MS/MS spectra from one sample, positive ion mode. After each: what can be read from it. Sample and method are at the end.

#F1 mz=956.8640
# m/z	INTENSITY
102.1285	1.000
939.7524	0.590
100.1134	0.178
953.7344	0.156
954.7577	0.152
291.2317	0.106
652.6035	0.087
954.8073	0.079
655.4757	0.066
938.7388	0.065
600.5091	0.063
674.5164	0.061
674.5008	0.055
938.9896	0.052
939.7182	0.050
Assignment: Best ion formula, uncertain: C61H114NO6+. The call may need more than this one scan. Retention time: 614 s.
Annotated peaks: m/z 291.2317 C19H31O2+; m/z 652.6035 C44H78NO2+

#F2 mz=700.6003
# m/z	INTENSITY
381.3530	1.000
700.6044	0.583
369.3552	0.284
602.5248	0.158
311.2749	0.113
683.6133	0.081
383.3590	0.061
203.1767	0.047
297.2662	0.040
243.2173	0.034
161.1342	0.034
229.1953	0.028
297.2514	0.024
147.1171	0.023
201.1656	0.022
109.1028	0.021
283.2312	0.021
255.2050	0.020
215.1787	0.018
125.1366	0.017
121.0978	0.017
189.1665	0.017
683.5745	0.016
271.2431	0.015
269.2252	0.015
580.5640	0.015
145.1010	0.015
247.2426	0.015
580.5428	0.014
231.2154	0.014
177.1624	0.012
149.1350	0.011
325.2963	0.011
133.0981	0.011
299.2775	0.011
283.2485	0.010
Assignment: Tentatively CCC=CCC=CCC=CCC=CCC=CCCCC(=O)OC1CCC2(C)C(=CCC3C2CCC2(C)C(C(C)C=CC(C)C(C)C)CCC32)C1 or a related isomer (C48H74O2, [M+NH4]+). Likely class: Steroids and steroid derivatives. Retention time: 618 s.
Annotated peaks: m/z 311.2749 C23H35+; m/z 369.3552 C27H45+; m/z 381.3530 C28H45+; m/z 700.6044 precursor
Structure candidates for C48H74O2 [M+NH4]+, most likely first: 0.57 CCC=CCC=CCC=CCC=CCC=CCCCC(=O)OC1CCC2(C)C(=CCC3C2CCC2(C)C(C(C)C=CC(C)C(C)C)CCC32)C1; 0.43 none of these

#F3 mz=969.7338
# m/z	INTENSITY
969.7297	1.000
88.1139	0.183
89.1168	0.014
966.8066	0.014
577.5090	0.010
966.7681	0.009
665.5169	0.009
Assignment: Best ion formula, uncertain: C61H102KO6+. This ion alone may not settle the call. Retention time: 620 s.

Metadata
Organism: Mus musculus
Study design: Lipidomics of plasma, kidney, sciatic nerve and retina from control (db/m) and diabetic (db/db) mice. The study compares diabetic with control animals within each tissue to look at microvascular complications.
Material: plasma
Genotype: db/m
Health: control
Enos background: +/+
Project: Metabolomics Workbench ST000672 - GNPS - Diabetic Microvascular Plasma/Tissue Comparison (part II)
